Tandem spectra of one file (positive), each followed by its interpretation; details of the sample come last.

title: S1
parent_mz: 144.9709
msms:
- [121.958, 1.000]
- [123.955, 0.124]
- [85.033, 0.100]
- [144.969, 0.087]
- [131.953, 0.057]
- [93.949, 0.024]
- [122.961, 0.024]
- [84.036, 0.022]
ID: Reads as inorganic or metal-containing ion. Confidence 0.80. It comes off at 534 s.

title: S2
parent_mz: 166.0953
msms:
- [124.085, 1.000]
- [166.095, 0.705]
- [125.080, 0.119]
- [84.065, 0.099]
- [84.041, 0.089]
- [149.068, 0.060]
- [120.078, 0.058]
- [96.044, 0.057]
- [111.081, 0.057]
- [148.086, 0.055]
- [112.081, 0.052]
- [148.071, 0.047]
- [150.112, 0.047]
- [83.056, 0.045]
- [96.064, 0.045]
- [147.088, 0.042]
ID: Mass differences fit C2H2O to 124.085. Candidate ion formulas, none certain: C6H13N3NaO+ 0.44. It comes off at 591 s.

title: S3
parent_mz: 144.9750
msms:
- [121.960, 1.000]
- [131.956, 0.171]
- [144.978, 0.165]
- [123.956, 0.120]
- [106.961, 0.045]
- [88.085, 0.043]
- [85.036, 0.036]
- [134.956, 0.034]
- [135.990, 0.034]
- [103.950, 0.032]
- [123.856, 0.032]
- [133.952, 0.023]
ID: Reads as inorganic or metal-containing ion. Confidence 0.80. It comes off at 566 s.

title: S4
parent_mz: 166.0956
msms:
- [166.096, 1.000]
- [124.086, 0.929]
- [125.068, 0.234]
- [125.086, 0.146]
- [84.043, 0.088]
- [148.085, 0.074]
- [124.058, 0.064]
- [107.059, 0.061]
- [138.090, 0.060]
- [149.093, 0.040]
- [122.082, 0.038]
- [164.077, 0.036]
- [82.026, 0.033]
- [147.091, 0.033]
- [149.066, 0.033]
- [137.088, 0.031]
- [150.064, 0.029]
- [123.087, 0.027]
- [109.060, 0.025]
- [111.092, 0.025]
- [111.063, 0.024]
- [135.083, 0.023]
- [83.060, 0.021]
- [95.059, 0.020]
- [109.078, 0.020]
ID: Mass differences fit C2H2O to 124.086. Candidate ion formulas, none certain: C6H13N3NaO+ 0.24. It comes off at 590 s.

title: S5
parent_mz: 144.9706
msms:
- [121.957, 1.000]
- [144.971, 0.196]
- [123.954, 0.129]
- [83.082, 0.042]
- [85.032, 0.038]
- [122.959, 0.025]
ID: Reads as inorganic or metal-containing ion. Confidence 0.80. It comes off at 533 s.

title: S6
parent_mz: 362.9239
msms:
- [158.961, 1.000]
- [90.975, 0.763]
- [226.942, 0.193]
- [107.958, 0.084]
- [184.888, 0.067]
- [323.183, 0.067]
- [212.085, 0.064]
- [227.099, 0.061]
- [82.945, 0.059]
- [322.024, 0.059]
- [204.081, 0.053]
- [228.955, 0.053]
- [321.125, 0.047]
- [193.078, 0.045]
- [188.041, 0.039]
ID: Reads as inorganic or metal-containing ion. Confidence 0.80. It comes off at 598 s.

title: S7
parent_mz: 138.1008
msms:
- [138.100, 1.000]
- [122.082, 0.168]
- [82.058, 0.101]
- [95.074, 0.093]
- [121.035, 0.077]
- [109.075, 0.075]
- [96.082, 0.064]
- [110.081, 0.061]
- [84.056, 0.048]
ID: Tentative composition C5H13N3Na+. A better scan would help confirm this. It comes off at 595 s.

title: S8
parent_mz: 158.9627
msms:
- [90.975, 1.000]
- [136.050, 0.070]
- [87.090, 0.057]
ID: Likely salt cluster ion: C2H2O4Na3+. A better scan would help confirm this. Confidence 0.95. It comes off at 598 s.

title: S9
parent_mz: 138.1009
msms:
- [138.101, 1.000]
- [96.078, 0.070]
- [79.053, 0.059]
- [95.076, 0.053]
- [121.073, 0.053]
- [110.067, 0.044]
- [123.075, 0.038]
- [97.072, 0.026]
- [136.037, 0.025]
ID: Ion C5H13N3Na+, likely [M+Na]+ of C5H13N3; structure open. A better scan would help confirm this. Confidence 0.88. It comes off at 596 s.
Peaks: m/z 138.101 precursor; m/z 121.073 C5H10N2Na+ loss of NH3; m/z 97.072 C3H10N2Na+ loss of C2H3N; m/z 96.078 C4H11NNa+ loss of CH2N2

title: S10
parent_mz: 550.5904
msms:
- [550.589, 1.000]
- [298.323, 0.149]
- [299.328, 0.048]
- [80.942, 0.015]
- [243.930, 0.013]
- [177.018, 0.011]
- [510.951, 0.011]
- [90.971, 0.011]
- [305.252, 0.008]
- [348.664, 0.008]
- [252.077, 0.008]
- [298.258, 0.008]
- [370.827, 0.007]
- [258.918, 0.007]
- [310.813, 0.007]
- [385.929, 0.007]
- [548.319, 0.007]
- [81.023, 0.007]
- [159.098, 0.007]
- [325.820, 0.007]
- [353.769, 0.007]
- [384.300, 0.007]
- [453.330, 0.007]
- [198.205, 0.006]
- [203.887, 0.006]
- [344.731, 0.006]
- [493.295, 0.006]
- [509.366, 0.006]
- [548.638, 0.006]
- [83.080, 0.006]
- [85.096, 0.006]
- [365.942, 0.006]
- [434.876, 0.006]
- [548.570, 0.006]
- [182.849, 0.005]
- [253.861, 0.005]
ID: Candidate ion formulas, none certain: C37H76NO+ 0.12. It comes off at 537 s.

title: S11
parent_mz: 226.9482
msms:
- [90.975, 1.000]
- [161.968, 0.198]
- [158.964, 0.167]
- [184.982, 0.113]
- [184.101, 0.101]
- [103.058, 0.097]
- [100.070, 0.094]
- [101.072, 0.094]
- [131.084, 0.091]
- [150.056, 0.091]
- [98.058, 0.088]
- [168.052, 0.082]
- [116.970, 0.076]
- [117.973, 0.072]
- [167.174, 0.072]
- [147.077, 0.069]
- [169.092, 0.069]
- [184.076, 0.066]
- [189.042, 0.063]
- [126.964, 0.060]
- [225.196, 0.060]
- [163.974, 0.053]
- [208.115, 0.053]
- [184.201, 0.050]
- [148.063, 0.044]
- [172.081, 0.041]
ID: Reads as inorganic or metal-containing ion. A better scan would help confirm this. Confidence 0.77. It comes off at 590 s.

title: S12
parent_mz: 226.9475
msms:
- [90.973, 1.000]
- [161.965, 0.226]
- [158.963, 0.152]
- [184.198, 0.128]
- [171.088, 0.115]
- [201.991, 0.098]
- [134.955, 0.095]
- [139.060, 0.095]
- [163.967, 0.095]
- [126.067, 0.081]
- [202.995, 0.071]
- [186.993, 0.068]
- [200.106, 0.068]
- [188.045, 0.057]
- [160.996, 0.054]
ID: Reads as inorganic or metal-containing ion. A better scan would help confirm this. Confidence 0.66. It comes off at 588 s.

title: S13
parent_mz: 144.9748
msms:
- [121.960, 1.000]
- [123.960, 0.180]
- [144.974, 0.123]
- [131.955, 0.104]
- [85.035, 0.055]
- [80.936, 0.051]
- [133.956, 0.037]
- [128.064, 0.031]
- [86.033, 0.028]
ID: Reads as inorganic or metal-containing ion. Confidence 0.80. It comes off at 563 s.

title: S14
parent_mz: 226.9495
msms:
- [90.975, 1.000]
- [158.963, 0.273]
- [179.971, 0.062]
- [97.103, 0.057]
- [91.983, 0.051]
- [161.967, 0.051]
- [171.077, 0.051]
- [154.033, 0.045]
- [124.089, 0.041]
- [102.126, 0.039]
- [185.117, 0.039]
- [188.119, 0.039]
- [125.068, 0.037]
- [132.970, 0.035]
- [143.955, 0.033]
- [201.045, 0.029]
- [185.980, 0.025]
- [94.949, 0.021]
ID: Likely salt cluster ion: C3HO4F3Na3+. A better scan would help confirm this. Confidence 0.94. It comes off at 598 s.

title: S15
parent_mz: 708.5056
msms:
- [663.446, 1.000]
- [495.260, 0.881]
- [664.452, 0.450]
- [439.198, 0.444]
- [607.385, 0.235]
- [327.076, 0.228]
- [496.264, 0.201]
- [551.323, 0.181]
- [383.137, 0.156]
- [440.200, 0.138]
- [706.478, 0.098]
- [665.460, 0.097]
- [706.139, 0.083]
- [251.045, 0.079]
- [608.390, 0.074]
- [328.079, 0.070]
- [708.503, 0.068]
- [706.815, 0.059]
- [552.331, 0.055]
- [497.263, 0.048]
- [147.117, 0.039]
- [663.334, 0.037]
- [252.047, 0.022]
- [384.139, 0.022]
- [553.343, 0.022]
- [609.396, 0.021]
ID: Mass differences fit C2H7N to 663.446. Candidate ion formulas, none certain: C40H70NO9+ 0.20. It comes off at 594 s.

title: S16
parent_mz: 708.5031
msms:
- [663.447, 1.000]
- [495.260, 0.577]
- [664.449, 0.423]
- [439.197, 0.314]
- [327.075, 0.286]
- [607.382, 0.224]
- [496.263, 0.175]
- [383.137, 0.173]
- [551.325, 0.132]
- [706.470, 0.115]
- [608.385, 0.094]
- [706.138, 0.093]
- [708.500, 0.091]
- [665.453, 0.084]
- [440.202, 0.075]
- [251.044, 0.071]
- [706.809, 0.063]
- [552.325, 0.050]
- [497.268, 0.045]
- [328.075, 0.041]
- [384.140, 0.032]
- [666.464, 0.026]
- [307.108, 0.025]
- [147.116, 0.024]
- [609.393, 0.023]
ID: Mass differences fit C2H7N to 663.447. Candidate ion formulas, none certain: C40H70NO9+ 0.14. It comes off at 593 s.

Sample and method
Organism listed for the study: Escherichia coli
Instrument: maXis 4G
Material: culture supernatant
Extract: solid-phase extraction, methanol eluate
Medium: tryptic soy broth
Project: AMG Bloom Attack
